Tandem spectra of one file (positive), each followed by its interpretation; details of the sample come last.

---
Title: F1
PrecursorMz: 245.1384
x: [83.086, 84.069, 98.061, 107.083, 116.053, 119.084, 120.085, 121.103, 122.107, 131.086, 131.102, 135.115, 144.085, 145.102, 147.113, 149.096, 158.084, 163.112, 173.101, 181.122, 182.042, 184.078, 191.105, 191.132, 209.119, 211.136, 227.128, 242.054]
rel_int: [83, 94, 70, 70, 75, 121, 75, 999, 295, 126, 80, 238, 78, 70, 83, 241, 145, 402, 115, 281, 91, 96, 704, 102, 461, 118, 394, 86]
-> Ion formula C12H21O5+; adduct and structure open. This ion alone may not settle the call. Retention 148 s.

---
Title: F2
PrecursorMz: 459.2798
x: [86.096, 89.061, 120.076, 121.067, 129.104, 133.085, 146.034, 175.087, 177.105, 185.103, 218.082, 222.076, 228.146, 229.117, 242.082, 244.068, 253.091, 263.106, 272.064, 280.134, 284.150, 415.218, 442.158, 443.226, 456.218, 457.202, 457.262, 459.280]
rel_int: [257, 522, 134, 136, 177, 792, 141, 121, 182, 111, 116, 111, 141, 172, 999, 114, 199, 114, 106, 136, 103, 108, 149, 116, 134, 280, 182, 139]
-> Fragments with one fitting formula: 146.034 C7H4N3O+, 86.096 C5H12N+. Possible markers: 86.096 (leucine or isoleucine immonium). Retention 151 s.

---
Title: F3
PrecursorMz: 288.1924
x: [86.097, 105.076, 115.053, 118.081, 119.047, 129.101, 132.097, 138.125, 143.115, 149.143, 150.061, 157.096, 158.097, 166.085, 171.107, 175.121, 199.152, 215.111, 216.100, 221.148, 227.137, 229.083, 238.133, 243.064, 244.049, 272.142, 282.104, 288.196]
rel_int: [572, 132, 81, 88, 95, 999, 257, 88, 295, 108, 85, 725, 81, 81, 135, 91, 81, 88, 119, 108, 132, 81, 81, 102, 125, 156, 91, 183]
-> Tentative composition C13H26N3O4+. A better scan would help confirm this. Retention 132 s.

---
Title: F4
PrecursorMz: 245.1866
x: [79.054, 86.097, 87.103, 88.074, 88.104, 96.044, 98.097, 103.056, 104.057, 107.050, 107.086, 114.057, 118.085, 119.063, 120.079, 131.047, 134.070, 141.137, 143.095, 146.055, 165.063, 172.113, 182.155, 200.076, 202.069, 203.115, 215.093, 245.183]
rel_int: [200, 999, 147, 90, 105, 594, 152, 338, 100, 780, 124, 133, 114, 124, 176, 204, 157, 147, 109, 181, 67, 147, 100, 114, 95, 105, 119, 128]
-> Ion formula C12H25N2O3+; adduct and structure open. A better scan would help confirm this. Retention 133 s.

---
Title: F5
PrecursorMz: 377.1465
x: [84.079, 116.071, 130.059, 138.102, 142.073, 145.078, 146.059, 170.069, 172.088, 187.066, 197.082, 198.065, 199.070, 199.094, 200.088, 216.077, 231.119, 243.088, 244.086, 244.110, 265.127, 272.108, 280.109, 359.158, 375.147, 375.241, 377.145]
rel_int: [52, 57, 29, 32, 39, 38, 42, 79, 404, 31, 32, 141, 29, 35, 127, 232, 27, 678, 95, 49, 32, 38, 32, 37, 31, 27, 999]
assignment: [null, "C5H10NO2+", null, "C7H12N3+", null, null, null, "C7H10N2O3+•", "C10H10N3+", null, "C11H9N4+", null, null, null, "C4H14N3O6+", "C11H10N3O2+", null, "C12H11N4O2+", null, null, null, null, null, null, null, null, "C17H21N4O6+ (precursor)"]
-> [M+H]+ of C17H20N4O6, probably Riboflavin, Cc1cc2nc3c(=O)[nH]c(=O)nc-3n(CC(O)C(O)C(O)CO)c2cc1C. Estimated probability 0.81. Retention 142 s.
Chance of each structure for C17H20N4O6 [M+H]+: Riboflavin, Cc1cc2nc3c(=O)[nH]c(=O)nc-3n(CC(O)C(O)C(O)CO)c2cc1C, p=0.81; Cc1cc2nc3[nH]c(=O)n(CC(O)C(O)C(O)CO)c(=O)c3nc2cc1C, p=0.06; Cc1ccc2c(nc3c(=O)[nH]c(=O)nc-3n2CC(O)C(O)C(O)CO)c1C, p=0.04; other, p=0.09

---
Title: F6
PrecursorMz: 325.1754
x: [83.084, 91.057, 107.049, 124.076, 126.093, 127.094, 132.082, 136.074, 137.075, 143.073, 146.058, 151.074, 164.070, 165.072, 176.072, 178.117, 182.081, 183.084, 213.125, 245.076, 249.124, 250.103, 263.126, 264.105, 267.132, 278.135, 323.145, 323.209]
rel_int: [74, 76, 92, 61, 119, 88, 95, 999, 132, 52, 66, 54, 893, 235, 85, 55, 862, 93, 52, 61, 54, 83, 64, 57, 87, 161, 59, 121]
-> Tentative composition C16H25N2O5+. Retention 153 s.

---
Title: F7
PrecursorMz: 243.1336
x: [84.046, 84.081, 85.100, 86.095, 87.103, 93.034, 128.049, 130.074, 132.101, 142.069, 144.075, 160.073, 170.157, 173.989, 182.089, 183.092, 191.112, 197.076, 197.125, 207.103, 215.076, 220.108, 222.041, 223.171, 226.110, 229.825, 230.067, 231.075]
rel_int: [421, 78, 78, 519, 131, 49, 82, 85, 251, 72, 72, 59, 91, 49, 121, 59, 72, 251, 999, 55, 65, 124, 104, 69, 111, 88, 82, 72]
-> C11H19N2O4+; most likely C11H18N2O4 as [M+H]+. No structure assigned. Retention 129 s.

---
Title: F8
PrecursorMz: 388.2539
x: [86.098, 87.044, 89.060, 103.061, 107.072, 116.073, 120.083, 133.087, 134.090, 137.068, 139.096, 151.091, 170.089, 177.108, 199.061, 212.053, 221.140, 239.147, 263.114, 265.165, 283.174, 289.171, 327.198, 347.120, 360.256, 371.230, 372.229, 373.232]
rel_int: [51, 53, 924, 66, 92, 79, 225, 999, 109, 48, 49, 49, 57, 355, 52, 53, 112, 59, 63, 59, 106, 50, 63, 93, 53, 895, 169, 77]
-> Tentative composition C16H38NO9+. A better scan would help confirm this. Retention 143 s.

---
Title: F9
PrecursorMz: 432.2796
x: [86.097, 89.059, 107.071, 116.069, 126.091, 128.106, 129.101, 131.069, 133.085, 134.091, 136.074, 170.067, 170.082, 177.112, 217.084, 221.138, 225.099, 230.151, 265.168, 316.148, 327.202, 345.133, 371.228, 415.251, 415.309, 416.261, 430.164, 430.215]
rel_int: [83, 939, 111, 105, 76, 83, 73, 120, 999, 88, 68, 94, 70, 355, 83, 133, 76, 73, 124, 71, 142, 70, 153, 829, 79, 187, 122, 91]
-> Ion formula C18H42NO10+; adduct and structure open. This ion alone may not settle the call. Retention 148 s.

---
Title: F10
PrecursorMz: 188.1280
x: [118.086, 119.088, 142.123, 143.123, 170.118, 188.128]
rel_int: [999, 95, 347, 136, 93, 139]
assignment: ["C5H12NO2+", null, "C8H16NO+", null, "C9H16NO2+", "C9H18NO3+ (precursor)"]
-> C9H18NO3+; most likely C9H17NO3 as [M+H]+. No structure assigned. A better scan would help confirm this. Estimated probability 0.92. Retention 151 s.

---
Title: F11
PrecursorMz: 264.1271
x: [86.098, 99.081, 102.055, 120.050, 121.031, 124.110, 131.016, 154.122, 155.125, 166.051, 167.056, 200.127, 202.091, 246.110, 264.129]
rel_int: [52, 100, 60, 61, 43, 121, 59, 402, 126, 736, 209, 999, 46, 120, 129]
assignment: [null, "C6H11O+", "C4H8NO2+", null, null, null, "C5H7O2S+", "C9H16NO+", null, null, null, "C10H18NO3+", null, null, "C11H22NO4S+ (precursor)"]
-> C11H22NO4S+; most likely C11H21NO4S as [M+H]+. No structure assigned. Estimated probability 0.79. Retention 145 s.
Chance of each structure for C11H21NO4S [M+H]+: CC(C)CCC(=O)NC(CCS(C)=O)C(=O)O (in silico), p=0.12; 2-(hexanoylamino)-4-methylsulfinylbutanoic acid, CCCCCC(=O)NC(CCS(C)=O)C(=O)O (in silico), p=0.07; other, p=0.81

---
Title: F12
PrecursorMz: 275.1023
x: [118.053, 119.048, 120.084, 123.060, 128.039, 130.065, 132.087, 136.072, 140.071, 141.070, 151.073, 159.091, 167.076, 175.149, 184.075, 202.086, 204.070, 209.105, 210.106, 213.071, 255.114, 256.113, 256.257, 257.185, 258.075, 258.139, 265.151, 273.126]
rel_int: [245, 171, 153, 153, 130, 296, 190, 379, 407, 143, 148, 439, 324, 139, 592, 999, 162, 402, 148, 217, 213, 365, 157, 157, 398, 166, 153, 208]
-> Mass differences fit NH3 to 258.075. Fragments with one fitting formula: 159.091 C10H11N2+, 141.070 C11H9+, 130.065 C9H8N+. Possible markers: 159.091 (tryptophan immonium), 130.065 (indole methylene). Retention 141 s.

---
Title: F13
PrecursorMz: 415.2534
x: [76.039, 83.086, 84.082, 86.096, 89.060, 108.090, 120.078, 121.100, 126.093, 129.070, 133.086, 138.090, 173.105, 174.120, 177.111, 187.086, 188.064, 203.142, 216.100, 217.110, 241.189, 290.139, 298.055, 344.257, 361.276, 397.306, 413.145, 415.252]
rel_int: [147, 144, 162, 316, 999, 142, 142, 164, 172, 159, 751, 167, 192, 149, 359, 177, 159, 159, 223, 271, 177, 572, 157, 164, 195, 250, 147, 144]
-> Fragments with one fitting formula: 133.086 C6H13O3+, 129.070 C10H9+, 89.060 C4H9O2+, 86.096 C5H12N+, 83.086 C6H11+, 76.039 C2H6NO2+. Possible markers: 133.086 (polyethylene glycol unit), 89.060 (polyethylene glycol unit), 86.096 (leucine or isoleucine immonium). Retention 148 s.

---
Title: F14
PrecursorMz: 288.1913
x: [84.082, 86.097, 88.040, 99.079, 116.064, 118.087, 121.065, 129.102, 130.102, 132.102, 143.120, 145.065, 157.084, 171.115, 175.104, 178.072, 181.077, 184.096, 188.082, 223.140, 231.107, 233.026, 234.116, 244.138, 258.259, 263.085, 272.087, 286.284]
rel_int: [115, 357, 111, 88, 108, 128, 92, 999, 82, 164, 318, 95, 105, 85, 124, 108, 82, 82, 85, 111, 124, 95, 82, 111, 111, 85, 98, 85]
assignment: [null, "C5H12N+", "C3H6NO2+", null, null, "C5H12NO2+", "C8H9O+", "C6H13N2O+", null, "C6H14NO2+", null, "C10H9O+", null, null, null, null, null, "C9H14NO3+", null, null, null, null, null, null, null, null, null, null]
-> Tentative composition C13H26N3O4+. Class: Carboxylic acids and derivatives. Estimated probability 0.80. Retention 131 s.
Chance of each structure for C13H25N3O4 [M+H]+: Gly-Ile-Val, CCC(C)C(NC(=O)CN)C(=O)NC(C(=O)O)C(C)C, p=0.15; Gly-Val-Ile, CCC(C)C(NC(=O)C(NC(=O)CN)C(C)C)C(=O)O, p=0.12; Gly-Val-Leu, CC(C)CC(NC(=O)C(NC(=O)CN)C(C)C)C(=O)O, p=0.08; Gly-Leu-Val, CC(C)CC(NC(=O)CN)C(=O)NC(C(=O)O)C(C)C, p=0.04; other, p=0.61

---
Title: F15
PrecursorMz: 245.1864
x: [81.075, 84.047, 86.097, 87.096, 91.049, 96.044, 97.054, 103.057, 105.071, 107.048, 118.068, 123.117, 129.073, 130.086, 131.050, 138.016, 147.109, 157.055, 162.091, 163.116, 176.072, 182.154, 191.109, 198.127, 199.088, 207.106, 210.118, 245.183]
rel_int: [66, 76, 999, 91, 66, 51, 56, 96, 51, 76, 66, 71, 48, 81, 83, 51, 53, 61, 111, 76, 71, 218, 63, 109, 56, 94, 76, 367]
assignment: [null, null, "C5H12N+", null, null, "C5H6NO+", null, null, "C8H9+", null, null, "C9H15+", null, "C6H12NO2+", "C9H7O+", null, null, null, null, null, null, "C11H20NO+", null, null, null, null, null, "C12H25N2O3+ (precursor)"]
-> C12H25N2O3+; most likely C12H24N2O3 as [M+H]+. No structure assigned. Class: Carboxylic acids and derivatives. Estimated probability 0.84. Retention 131 s.
Chance of each structure for C12H24N2O3 [M+H]+: Leucylleucine, CC(C)CC(N)C(=O)NC(CC(C)C)C(=O)O, p=0.07; H-Leu-Ile-OH, CCC(C)C(NC(=O)C(N)CC(C)C)C(=O)O, p=0.04; other, p=0.89

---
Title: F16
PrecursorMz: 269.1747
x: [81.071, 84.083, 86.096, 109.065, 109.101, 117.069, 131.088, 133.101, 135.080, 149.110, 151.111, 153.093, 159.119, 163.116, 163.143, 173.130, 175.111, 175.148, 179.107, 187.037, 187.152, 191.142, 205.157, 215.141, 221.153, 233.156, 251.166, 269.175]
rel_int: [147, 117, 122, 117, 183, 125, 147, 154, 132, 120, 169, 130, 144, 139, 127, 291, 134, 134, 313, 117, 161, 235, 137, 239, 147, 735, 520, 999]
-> Fragments with one fitting formula: 151.111 C10H15O+, 135.080 C9H11O+, 133.101 C10H13+, 109.101 C8H13+, 109.065 C7H9O+, 86.096 C5H12N+. Possible markers: 86.096 (leucine or isoleucine immonium). Retention 140 s.

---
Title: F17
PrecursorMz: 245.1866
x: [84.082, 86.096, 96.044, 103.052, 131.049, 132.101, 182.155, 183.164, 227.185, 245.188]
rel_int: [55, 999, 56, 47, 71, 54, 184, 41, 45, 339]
assignment: [null, "C5H12N+", "C5H6NO+", null, "C9H7O+", null, null, null, null, "C12H25N2O3+ (precursor)"]
-> C12H25N2O3+; most likely C12H24N2O3 as [M+H]+. No structure assigned. Class: Carboxylic acids and derivatives. Estimated probability 0.90. Retention 132 s.
Chance of each structure for C12H24N2O3 [M+H]+: Leucylleucine, CC(C)CC(N)C(=O)NC(CC(C)C)C(=O)O, p=0.20; H-Leu-Ile-OH, CCC(C)C(NC(=O)C(N)CC(C)C)C(=O)O, p=0.04; other, p=0.76

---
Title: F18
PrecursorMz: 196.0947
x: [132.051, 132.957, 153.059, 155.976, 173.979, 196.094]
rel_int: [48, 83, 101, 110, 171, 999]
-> Ion formula C8H15NNaO3+; adduct and structure open. This ion alone may not settle the call. Retention 134 s.

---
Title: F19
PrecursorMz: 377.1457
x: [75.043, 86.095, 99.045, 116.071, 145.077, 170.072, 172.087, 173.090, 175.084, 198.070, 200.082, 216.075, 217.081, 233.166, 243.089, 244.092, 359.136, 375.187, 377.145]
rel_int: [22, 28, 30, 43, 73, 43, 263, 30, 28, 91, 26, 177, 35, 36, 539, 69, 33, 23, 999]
assignment: [null, null, null, "C5H10NO2+", null, "C10H8N3+", "C10H10N3+", null, null, null, "C11H10N3O+", null, null, null, null, null, "C17H19N4O5+", null, "C17H21N4O6+ (precursor)"]
-> [M+H]+ of C17H20N4O6, probably Riboflavin, Cc1cc2nc3c(=O)[nH]c(=O)nc-3n(CC(O)C(O)C(O)CO)c2cc1C. Class: Pteridines and derivatives. Estimated probability 0.85. Retention 143 s.
Chance of each structure for C17H20N4O6 [M+H]+: Riboflavin, Cc1cc2nc3c(=O)[nH]c(=O)nc-3n(CC(O)C(O)C(O)CO)c2cc1C, p=0.85; other, p=0.15

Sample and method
Species: Homo sapiens
MS platform: maXis
Clinical group: healthy
Material: feces
Method: reverse phase C18, ESI positive, maXis II
Extract: methanol-water (1:1)
Title: twin study
